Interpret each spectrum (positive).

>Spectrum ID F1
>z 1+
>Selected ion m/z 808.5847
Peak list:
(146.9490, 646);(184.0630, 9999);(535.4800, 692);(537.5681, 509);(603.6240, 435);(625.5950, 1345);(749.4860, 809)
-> Ion formula probably C46H83NO8P+. Elutes at 41.5 min.

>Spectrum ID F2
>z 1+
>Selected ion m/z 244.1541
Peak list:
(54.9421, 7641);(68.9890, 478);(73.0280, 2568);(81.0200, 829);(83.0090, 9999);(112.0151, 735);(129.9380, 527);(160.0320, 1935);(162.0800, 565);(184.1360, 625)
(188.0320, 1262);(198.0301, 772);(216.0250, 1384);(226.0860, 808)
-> Ion formula probably C12H22NO4+. Much of the strong signal is not assigned to this ion. Elutes at 41.5 min.

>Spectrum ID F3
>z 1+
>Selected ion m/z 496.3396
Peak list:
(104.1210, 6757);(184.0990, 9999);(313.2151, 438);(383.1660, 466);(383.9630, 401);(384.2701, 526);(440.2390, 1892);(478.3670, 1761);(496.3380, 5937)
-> Ion formula probably C24H51NO7P+. A better scan would help confirm this. Much of the strong signal is not assigned to this ion. Elutes at 41.5 min.

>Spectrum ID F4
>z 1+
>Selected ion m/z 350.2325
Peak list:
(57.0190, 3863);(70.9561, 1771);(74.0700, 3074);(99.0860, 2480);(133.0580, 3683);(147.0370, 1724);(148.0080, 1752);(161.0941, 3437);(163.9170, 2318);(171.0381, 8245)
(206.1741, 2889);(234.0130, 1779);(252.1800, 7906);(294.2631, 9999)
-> Ion formula probably C20H32NO4+. Much of the strong signal is not assigned to this ion. Elutes at 41.5 min.

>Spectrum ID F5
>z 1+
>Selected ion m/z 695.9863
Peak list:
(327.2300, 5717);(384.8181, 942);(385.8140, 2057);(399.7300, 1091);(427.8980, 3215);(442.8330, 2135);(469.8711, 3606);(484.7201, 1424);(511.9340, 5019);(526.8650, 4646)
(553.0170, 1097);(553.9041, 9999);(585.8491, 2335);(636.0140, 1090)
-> Likely inorganic or metal-containing ion. Elutes at 41.6 min.

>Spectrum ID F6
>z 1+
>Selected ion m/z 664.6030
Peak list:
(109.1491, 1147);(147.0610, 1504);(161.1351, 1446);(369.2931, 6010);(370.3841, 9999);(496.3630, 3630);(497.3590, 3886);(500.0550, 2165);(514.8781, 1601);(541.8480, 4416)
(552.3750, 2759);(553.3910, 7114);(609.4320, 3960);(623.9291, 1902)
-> Ion formula probably C45H78NO2+. A better scan would help confirm this. Much of the strong signal is not assigned to this ion. Elutes at 41.5 min.

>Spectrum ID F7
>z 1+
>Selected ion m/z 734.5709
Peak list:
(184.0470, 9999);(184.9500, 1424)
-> Ion formula probably C40H81NO8P+. A better scan would help confirm this. Much of the strong signal is not assigned to this ion. Elutes at 41.6 min.

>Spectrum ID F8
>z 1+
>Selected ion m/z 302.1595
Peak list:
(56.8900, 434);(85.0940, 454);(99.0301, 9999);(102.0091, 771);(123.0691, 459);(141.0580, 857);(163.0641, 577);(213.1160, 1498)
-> Composition C14H24NO6+; not identified further. A better scan would help confirm this. Elutes at 41.6 min.

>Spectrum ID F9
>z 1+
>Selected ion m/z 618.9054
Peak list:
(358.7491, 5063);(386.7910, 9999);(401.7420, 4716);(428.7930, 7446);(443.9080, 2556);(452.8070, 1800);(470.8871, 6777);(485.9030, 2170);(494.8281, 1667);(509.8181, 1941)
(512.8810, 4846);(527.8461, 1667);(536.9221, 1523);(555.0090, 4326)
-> Likely inorganic or metal-containing ion. Elutes at 41.6 min.

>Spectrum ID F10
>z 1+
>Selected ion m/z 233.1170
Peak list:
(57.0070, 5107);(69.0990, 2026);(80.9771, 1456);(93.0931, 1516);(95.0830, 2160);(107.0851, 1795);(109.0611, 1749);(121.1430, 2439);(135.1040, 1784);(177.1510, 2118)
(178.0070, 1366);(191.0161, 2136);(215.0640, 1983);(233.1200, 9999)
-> No confident match or formula. Elutes at 41.5 min.

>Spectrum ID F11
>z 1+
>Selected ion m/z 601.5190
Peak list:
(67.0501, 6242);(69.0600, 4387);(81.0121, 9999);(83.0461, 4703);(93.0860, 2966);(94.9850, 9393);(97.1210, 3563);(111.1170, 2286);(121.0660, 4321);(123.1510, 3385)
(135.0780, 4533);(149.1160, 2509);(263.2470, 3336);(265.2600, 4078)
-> Ion formula probably C39H69O4+. Elutes at 41.6 min.

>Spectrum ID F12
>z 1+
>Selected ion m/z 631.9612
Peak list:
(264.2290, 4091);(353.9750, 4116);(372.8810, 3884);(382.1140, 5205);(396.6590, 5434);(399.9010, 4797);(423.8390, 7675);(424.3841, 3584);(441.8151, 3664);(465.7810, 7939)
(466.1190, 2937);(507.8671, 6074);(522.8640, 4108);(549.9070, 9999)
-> Likely inorganic or metal-containing ion. Elutes at 41.5 min.

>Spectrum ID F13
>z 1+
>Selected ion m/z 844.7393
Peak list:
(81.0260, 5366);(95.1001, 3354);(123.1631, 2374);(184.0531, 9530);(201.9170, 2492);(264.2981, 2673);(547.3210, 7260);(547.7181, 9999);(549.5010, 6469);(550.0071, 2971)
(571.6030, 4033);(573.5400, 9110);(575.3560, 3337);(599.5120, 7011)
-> Ion formula probably C53H98NO6+. Elutes at 41.5 min.

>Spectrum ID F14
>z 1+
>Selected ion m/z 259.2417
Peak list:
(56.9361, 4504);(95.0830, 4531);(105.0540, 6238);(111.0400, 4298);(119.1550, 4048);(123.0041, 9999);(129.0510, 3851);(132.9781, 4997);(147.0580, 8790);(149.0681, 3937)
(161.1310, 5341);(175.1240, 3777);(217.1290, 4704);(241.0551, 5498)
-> Composition C19H31+; not identified further. A better scan would help confirm this. Much of the strong signal is not assigned to this ion. Elutes at 41.6 min.

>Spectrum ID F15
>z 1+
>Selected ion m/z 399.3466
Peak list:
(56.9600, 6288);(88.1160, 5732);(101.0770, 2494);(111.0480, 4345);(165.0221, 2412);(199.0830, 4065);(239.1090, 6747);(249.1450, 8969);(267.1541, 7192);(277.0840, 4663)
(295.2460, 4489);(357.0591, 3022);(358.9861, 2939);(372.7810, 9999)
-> Unknown. Elutes at 41.5 min.

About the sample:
Organism: Homo sapiens
Mass spectrometer: Orbitrap Eclipse
Preparation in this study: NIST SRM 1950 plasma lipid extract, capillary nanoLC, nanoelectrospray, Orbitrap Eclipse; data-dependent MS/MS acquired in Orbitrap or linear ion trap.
Method: MS/MS in quadrupole linear ion trap
Material: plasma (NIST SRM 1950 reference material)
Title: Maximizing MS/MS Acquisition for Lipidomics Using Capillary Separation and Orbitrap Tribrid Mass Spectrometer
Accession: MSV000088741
